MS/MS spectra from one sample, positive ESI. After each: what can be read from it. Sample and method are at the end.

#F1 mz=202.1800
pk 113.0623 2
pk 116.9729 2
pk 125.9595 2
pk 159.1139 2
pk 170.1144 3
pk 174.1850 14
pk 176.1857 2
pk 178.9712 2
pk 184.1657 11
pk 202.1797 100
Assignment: Likely formula C11H23NO2 ([M+H]+, ion C11H24NO2+). tR 4.3 min.

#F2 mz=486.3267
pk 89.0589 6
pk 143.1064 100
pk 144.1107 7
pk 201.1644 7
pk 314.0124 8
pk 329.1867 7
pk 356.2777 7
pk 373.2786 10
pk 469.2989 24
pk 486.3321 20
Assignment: Best ion formula, uncertain: C22H48NO10+. Another ion of the same compound would help confirm this. tR 4.2 min.
Peak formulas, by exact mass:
  m/z 89.0589 C4H9O2+
  m/z 143.1064 C8H15O2+
  m/z 356.2777 C20H38NO4+
  m/z 469.2989 C22H45O10+ (NH3 lost)

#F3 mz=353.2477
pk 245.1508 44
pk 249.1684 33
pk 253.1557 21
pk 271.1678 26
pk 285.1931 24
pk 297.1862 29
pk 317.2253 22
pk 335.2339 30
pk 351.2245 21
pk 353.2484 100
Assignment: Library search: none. Formula: undetermined. Precursor loses 2 H2O to 317.2253. tR 4.3 min.

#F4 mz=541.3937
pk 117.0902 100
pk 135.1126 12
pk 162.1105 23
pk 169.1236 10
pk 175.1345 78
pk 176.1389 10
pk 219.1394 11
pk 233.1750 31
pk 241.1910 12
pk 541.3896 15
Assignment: Likely PPG (9), CC(O)COC(C)COC(C)COC(C)COC(C)COC(C)COC(C)COC(C)COC(C)CO (C27H56O10, [M+H]+). tR 4.7 min.

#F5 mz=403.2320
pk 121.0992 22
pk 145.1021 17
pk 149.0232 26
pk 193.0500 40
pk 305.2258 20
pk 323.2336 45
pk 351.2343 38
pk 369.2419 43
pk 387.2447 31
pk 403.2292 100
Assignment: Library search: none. Formula: undetermined. tR 4.1 min.

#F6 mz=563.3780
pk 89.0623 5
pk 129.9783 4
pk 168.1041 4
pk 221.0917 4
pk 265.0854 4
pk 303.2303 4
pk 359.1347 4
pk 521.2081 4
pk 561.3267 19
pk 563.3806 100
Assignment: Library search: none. Formula: undetermined. tR 4.6 min.

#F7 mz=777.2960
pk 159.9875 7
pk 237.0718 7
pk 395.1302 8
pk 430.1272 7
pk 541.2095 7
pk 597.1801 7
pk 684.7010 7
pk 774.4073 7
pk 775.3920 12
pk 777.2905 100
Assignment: Best ion formula, uncertain: C39H45N4O13+. This scan alone may not settle the call. tR 4.4 min.

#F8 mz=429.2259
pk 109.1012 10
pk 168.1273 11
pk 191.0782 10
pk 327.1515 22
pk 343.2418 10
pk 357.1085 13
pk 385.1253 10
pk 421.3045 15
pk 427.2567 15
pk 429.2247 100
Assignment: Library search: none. Formula: undetermined. By mass alone: 109.1012 C8H13+. tR 4.3 min.

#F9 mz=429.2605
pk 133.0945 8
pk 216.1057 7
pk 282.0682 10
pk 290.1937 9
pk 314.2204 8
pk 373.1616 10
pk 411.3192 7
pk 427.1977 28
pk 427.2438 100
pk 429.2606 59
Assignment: Best ion formula, uncertain: C24H38NaO5+. tR 4.3 min.

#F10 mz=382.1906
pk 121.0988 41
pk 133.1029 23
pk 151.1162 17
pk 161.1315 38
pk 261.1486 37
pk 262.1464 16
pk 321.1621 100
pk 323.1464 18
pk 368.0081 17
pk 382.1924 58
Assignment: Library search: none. Formula: undetermined. By mass alone: 161.1315 C12H17+. tR 4.6 min.

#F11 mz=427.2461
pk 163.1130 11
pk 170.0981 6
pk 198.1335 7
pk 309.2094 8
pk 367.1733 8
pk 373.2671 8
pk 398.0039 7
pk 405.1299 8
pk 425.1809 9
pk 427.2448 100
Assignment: Best ion formula, uncertain: C26H35O5+. This scan alone may not settle the call. tR 4.1 min.

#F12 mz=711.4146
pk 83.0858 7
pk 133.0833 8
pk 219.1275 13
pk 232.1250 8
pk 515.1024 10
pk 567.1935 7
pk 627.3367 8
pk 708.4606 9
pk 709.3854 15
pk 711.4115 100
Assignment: Best ion formula, uncertain: C32H64NaO15+. Another ion of the same compound would help confirm this. tR 4.4 min.

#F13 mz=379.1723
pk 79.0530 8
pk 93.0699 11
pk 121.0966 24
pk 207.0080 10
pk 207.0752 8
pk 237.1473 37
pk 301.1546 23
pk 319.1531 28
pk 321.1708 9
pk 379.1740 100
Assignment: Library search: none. Formula: undetermined. By mass alone: 121.0966 C4H13N2O2+, 93.0699 C7H9+. tR 4.6 min.

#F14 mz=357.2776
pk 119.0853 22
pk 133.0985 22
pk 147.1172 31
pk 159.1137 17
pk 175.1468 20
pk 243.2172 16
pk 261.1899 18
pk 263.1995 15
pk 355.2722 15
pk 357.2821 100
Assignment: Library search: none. Formula: undetermined. By mass alone: 119.0853 C9H11+. tR 4.2 min.

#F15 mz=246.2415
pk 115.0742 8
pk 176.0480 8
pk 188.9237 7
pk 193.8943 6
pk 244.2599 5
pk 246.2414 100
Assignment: Best ion formula, uncertain: C14H32NO2+. This scan alone may not settle the call. tR 4.2 min.

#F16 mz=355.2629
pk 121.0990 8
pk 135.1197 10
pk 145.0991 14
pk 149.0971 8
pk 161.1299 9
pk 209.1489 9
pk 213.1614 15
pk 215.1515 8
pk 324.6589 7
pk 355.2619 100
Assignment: The ion is C24H35O2+. This scan alone may not settle the call. tR 4.6 min.

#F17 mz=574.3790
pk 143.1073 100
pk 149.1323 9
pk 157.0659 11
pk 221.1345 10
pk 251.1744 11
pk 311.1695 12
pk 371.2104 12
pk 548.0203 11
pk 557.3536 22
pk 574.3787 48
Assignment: Best ion formula, uncertain: C26H56NO12+. tR 4.3 min.

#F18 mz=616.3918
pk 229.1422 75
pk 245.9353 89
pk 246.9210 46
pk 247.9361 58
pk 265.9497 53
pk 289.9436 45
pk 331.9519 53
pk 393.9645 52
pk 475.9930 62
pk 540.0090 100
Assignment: Best ion formula, uncertain: C28H58NO13+. This scan alone may not settle the call. Some main peaks are unassigned, so the spectrum may be mixed. tR 4.1 min.

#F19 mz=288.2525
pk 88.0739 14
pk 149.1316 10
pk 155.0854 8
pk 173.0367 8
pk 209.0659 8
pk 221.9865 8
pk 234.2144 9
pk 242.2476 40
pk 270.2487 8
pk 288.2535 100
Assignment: Best ion formula, uncertain: C16H34NO3+. tR 4.7 min.

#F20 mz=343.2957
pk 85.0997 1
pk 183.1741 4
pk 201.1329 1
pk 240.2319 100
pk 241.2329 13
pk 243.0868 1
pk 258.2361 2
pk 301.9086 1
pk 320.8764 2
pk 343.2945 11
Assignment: The ion is C19H39N2O3+. Likely class: Carboxylic acids and derivatives. This scan alone may not settle the call. tR 4.6 min.
Peak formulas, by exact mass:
  m/z 183.1741 C12H23O+
  m/z 240.2319 C15H30NO+
  m/z 343.2945 precursor

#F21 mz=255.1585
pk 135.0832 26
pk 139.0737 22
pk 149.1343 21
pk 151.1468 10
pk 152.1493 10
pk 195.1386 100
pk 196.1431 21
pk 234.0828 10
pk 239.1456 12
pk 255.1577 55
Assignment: Best ion formula, uncertain: C14H23O4+. This scan alone may not settle the call. tR 4.4 min.

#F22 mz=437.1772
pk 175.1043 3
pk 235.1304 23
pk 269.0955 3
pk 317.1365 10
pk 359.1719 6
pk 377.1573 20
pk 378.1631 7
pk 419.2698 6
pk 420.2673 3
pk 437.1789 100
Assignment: Best ion formula, uncertain: C20H30NaO9+. tR 4.2 min.
Peak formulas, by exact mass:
  m/z 235.1304 C12H20NaO3+
  m/z 317.1365 C18H21O5+
  m/z 377.1573 C20H25O7+ (H5NaO2 lost)
  m/z 437.1789 precursor

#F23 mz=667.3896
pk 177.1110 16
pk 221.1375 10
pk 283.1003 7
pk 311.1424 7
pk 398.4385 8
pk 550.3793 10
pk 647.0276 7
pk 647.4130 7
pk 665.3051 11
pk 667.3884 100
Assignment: Best ion formula, uncertain: C30H60NaO14+. Another ion of the same compound would help confirm this. tR 4.4 min.

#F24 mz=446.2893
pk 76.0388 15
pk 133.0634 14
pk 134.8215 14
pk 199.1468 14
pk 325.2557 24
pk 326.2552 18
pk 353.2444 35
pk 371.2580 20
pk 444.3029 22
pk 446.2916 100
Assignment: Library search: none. Formula: undetermined. By mass alone: 76.0388 C2H6NO2+. tR 4.5 min.

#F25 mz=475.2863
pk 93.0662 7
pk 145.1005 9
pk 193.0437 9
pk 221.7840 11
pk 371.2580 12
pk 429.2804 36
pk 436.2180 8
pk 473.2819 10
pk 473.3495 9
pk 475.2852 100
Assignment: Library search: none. Formula: undetermined. Precursor loses CH2O2 to 429.2804. By mass alone: 145.1005 C11H13+. tR 4.6 min.

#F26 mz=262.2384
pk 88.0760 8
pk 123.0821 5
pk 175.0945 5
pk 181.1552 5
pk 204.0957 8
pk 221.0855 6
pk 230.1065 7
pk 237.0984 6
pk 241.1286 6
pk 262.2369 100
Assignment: Best ion formula, uncertain: C14H32NO3+. This scan alone may not settle the call. tR 4.4 min.

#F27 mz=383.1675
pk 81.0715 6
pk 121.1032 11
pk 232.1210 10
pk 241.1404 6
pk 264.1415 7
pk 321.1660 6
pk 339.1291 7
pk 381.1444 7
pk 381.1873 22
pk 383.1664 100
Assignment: Best ion formula, uncertain: C17H28NaO8+. This scan alone may not settle the call. tR 4.5 min.

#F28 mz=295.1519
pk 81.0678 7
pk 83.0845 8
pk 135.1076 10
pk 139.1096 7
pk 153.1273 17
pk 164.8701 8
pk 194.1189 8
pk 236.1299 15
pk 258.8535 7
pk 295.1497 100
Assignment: Best ion formula, uncertain: C14H24NaO5+. This scan alone may not settle the call. tR 4.3 min.

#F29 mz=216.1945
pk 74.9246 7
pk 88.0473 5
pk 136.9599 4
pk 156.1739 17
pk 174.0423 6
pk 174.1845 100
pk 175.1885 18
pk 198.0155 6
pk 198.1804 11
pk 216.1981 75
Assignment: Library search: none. Formula: undetermined. Precursor loses C2H2O to 174.1845, C2H4O2 to 156.1739. By mass alone: 174.1845 C10H24NO+, 156.1739 C10H22N+. tR 4.5 min.

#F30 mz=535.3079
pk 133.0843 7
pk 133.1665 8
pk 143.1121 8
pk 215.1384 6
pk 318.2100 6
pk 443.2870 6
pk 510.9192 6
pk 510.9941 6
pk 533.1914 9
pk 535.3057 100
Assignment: Best ion formula, uncertain: C24H48NaO11+. Another ion of the same compound would help confirm this. tR 4.3 min.

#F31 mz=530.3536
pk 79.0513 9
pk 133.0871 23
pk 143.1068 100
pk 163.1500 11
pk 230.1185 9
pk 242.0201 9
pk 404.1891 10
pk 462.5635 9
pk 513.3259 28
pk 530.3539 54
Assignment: The ion is C24H52NO11+. Likely class: Fatty Acyls. This scan alone may not settle the call. tR 4.3 min.
Peak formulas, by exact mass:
  m/z 143.1068 C8H15O2+
  m/z 513.3259 C24H49O11+ (NH3 lost)
  m/z 530.3539 precursor

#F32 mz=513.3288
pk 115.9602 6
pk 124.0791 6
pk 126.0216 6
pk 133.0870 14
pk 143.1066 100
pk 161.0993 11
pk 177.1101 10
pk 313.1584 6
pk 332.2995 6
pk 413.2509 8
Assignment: Best ion formula, uncertain: C24H49O11+. This scan alone may not settle the call. tR 4.3 min.
Peak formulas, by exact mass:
  m/z 143.1066 C8H15O2+
  m/z 413.2509 C22H37O7+

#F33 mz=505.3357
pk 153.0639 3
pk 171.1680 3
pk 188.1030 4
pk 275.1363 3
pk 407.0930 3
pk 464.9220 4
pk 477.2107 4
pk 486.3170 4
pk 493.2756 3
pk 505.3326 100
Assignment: Best ion formula, uncertain: C24H50NaO9+. Another ion of the same compound would help confirm this. tR 4.4 min.

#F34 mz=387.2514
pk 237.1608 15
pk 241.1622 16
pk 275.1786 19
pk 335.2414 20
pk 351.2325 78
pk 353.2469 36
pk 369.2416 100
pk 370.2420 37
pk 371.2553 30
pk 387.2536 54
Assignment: The ion is C24H35O4+. This scan alone may not settle the call. tR 4.3 min.

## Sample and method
Organism or sample type: Homo sapiens
Instrument: maXis impact HD
Study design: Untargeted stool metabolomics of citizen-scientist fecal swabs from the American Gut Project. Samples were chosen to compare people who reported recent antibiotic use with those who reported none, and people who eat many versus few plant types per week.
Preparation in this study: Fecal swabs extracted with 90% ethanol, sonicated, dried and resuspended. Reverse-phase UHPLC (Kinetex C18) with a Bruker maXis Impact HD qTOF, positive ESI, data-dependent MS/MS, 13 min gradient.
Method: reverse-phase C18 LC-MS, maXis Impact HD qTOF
Material: stool (fecal swab)
Extract: 90% ethanol-water
Project: American Gut Phase 1 - Metabolomics
Repository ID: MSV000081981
